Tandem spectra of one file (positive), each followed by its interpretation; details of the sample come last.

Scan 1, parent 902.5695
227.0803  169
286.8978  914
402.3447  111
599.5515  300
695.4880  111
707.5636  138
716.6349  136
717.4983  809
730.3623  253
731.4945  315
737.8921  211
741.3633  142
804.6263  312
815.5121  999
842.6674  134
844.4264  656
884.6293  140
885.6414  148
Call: The ion is C47H85NO13P+. Another ion of the same compound would help confirm this. Eluted at 44.9 min.

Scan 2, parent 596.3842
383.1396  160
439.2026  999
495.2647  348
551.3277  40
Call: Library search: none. Ranked ion formulas (unconfirmed): C36H55NO4P+ 0.21. Eluted at 45.8 min.

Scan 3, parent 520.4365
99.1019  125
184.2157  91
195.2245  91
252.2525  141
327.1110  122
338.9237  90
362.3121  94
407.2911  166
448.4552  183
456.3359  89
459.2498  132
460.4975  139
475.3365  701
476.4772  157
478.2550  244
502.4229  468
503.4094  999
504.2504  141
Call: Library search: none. No formula scored well. Losses from the precursor: NH3 to 503.4094. Eluted at 46.6 min.

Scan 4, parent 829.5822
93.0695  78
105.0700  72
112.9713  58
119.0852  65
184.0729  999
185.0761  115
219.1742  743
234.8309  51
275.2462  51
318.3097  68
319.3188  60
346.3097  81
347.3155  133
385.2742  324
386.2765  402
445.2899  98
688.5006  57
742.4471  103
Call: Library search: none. No formula scored well. Low-mass fragments fit 119.0852 C9H11+, 105.0700 C8H9+, 93.0695 C7H9+. Eluted at 47.3 min.

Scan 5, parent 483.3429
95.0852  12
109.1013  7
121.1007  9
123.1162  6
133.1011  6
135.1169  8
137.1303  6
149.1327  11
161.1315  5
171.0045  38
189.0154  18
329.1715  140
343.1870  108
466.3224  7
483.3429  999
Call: [M+Na]+ of C29H48O4; a weak lead is 2-O-(8-methylnonyl) 1-O-undecyl benzene-1,2-dicarboxylate, CCCCCCCCCCCOC(=O)c1ccccc1C(=O)OCCCCCCCC(C)C or something close to it. Likely class: Benzene and substituted derivatives. (p = 0.52). Eluted at 47.4 min.
Peak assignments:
95.0852 = C7H11+
109.1013 = C8H13+
121.1007 = C9H13+
123.1162 = C9H15+
135.1169 = C10H15+
149.1327 = C11H17+
189.0154 = C8H6NaO4+
329.1715 = C18H26NaO4+
343.1870 = C19H28NaO4+
483.3429 = C29H48NaO4+ (precursor)
Candidates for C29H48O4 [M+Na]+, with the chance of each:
1-O-decyl 2-O-undecyl benzene-1,2-dicarboxylate, CCCCCCCCCCCOC(=O)c1ccccc1C(=O)OCCCCCCCCCC: 0.27
1-O-decyl 2-O-(9-methyldecyl) benzene-1,2-dicarboxylate, CCCCCCCCCCOC(=O)c1ccccc1C(=O)OCCCCCCCCC(C)C: 0.10
CC(C)CCCCCCCCOC(=O)c1ccccc1C(=O)OCCCCCCCC(C)C: 0.07
2-O-(8-methylnonyl) 1-O-undecyl benzene-1,2-dicarboxylate, CCCCCCCCCCCOC(=O)c1ccccc1C(=O)OCCCCCCCC(C)C: 0.05
something else: 0.51

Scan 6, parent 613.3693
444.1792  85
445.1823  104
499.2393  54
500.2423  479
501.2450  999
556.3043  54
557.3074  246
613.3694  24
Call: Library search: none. Ranked ion formulas (unconfirmed): C36H53O8+ 0.13. Losses from the precursor: C4H8 to 557.3074. Eluted at 48.8 min.

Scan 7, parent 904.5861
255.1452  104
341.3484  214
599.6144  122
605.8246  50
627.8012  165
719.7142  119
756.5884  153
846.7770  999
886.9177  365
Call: Ion formula probably C47H87NO13P+. Much of the strong signal is not assigned to this ion. Eluted at 49.5 min.

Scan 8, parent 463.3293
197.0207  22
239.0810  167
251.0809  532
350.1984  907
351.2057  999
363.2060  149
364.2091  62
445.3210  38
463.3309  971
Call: [M+H]+ of C30H42N2O2; a weak lead is 1,4-bis(octylamino)anthracene-9,10-dione, CCCCCCCCNc1ccc(NCCCCCCCC)c2c1C(=O)c1ccccc1C2=O or something close to it. Likely class: Anthracenes. (p = 0.53). Eluted at 51.1 min.
Peak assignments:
239.0810 = C14H11N2O2+
251.0809 = C15H11N2O2+
350.1984 = C22H26N2O2+•
351.2057 = C22H27N2O2+
363.2060 = C23H27N2O2+
463.3309 = C30H43N2O2+ (precursor)
Candidates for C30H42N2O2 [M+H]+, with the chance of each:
1,4-bis(octylamino)anthracene-9,10-dione, CCCCCCCCNc1ccc(NCCCCCCCC)c2c1C(=O)c1ccccc1C2=O: 0.26
1,4-bis(2-ethylhexylamino)anthracene-9,10-dione, CCCCC(CC)CNc1ccc(NCC(CC)CCCC)c2c1C(=O)c1ccccc1C2=O: 0.26
something else: 0.48

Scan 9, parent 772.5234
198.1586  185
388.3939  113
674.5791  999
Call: The ion is C45H75NO7P+. A better scan would help confirm this. Much of the strong signal is not assigned to this ion. Eluted at 51.8 min.

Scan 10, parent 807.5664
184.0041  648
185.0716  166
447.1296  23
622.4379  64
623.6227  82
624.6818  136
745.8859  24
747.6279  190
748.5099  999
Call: Ion formula probably C46H81NO8P+. The selected precursor is its M+1 isotope peak. Eluted at 51.9 min.

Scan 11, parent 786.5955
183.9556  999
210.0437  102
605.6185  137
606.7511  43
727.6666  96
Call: Ion formula probably C44H85NO8P+. (p = 0.64). Eluted at 54.8 min.
Peak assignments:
210.0437 = C10H11O3P+•

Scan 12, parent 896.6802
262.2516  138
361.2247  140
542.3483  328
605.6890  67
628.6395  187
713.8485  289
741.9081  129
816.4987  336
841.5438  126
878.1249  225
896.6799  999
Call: Ion formula probably C49H95NNaO11+. Another ion of the same compound would help confirm this. Eluted at 56.8 min.

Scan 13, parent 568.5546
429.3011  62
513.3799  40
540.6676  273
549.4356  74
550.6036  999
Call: Reads as inorganic or metal-containing ion. (p = 0.65). Eluted at 58.5 min.

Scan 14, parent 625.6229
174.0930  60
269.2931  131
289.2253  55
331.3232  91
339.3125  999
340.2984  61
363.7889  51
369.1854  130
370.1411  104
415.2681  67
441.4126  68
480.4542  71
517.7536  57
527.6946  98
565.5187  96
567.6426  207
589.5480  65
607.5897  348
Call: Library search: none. Ranked ion formulas (unconfirmed): C39H81N2O3+ 0.21. Eluted at 60.2 min.

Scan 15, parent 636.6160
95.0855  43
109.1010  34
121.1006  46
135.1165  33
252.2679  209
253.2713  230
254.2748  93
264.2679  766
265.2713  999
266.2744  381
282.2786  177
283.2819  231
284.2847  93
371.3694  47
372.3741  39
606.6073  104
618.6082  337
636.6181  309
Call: Ion formula probably C41H80NO3+. The selected precursor is its M+2 isotope peak. Eluted at 61.8 min.

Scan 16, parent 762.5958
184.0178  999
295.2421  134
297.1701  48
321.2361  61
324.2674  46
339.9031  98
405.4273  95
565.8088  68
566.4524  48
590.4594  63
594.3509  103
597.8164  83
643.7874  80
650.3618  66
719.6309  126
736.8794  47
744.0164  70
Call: Ion formula probably C42H85NO8P+. Eluted at 61.9 min.

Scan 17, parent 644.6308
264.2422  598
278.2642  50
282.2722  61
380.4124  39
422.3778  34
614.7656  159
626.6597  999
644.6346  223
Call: The ion is C43H82NO2+. A better scan would help confirm this. Much of the strong signal is not assigned to this ion. Eluted at 62.3 min.

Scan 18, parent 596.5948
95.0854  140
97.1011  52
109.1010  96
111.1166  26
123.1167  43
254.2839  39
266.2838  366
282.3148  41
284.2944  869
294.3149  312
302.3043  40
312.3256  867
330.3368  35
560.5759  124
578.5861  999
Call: A weak lead: Cer 38:0;O2, C38H77NO3, [M+H]+. (p = 0.59). Eluted at 62.5 min.
Peak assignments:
95.0854 = C7H11+
97.1011 = C7H13+
109.1010 = C8H13+
123.1167 = C9H15+
266.2838 = C18H36N+
282.3148 = C19H40N+
284.2944 = C18H38NO+
294.3149 = C20H40N+
302.3043 = C18H40NO2+
312.3256 = C20H42NO+
560.5759 = C38H74NO+ (loss of 2 H2O)
578.5861 = C38H76NO2+ (loss of H2O)

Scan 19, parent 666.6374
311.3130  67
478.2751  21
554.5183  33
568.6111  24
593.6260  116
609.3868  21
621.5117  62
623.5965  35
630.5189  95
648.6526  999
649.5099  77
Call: Ion formula probably C42H84NO4+. A better scan would help confirm this. Much of the strong signal is not assigned to this ion. Eluted at 62.9 min.

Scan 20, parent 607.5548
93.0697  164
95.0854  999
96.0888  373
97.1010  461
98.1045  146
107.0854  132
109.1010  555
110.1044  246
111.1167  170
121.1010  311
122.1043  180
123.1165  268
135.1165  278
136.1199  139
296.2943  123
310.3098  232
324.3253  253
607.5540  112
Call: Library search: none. No formula scored well. Low-mass fragments fit 135.1165 C10H15+, 123.1165 C9H15+, 121.1010 C9H13+, 111.1167 C8H15+, 109.1010 C8H13+, 107.0854 C8H11+, 97.1010 C7H13+, 95.0854 C7H11+, 93.0697 C7H9+. Eluted at 63.7 min.

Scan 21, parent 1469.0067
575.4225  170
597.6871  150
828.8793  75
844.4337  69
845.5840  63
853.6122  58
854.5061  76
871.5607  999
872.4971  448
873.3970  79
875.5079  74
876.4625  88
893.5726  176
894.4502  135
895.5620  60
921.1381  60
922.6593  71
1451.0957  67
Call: Ion formula probably C81H148NO17P2+. Another ion of the same compound would help confirm this. Much of the strong signal is not assigned to this ion. Eluted at 65.1 min.

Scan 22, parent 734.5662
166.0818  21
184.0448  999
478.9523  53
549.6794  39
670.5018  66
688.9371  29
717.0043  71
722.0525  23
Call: Ion formula probably C40H81NO8P+. Eluted at 66.2 min.

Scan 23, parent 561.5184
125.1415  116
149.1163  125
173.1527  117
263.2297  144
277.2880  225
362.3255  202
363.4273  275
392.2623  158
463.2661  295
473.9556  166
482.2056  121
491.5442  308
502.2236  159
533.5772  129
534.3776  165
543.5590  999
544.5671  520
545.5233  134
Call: Ion formula probably C35H70NaO3+. Another ion of the same compound would help confirm this. Eluted at 67.0 min.

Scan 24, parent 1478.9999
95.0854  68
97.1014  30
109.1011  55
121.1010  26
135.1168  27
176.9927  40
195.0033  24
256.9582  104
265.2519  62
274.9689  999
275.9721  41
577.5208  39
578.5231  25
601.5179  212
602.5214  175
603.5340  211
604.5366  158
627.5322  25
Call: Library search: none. No formula scored well. Low-mass fragments fit 109.1011 C8H13+, 95.0854 C7H11+. Eluted at 67.5 min.

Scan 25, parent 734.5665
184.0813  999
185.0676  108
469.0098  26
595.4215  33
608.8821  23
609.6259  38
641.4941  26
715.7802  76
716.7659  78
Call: The ion is C40H81NO8P+. Eluted at 68.3 min.

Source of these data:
Organism: Mus musculus
MS platform: LTQ Orbitrap Velos
Preparation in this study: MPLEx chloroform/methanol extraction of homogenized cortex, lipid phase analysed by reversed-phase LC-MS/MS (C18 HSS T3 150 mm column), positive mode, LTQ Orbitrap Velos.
Time: 1 days
Material: brain cortex
Method: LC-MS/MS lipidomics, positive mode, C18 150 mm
Strain: C57BL/6J
Treatment: mock (PBS)
Extract: MPLEx chloroform/methanol, lipid phase
Study: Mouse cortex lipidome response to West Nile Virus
